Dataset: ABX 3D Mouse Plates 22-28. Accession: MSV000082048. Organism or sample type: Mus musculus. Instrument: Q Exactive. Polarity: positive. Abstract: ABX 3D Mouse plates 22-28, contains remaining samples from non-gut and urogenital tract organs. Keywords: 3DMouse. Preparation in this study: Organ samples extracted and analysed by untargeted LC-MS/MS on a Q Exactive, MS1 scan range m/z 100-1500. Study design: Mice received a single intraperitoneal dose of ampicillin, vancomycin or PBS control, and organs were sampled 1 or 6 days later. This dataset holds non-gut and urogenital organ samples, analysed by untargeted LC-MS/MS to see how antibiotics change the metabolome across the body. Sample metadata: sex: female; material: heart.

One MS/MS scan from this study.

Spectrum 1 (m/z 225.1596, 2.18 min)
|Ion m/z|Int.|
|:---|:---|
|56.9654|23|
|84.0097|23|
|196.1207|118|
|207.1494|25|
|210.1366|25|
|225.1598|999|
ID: Likely formula C12H20N2O2 ([M+H]+, ion C12H21N2O2+).
Structure candidates for C12H20N2O2 [M+H]+, most likely first: 3-N,3-N-diethyl-4,5-dimethoxybenzene-1,3-diamine, CCN(CC)c1cc(N)cc(OC)c1OC (27%); 2-N,2-N-diethyl-3,4-dimethoxybenzene-1,2-diamine, CCN(CC)c1c(N)ccc(OC)c1OC (4%); not listed (69%)
Fragment ions: 196.1207 = C10H16N2O2+•; 207.1494 = C12H19N2O+ (H2O lost); 210.1366 = C11H18N2O2+•; 225.1598 = C12H21N2O2+ precursor
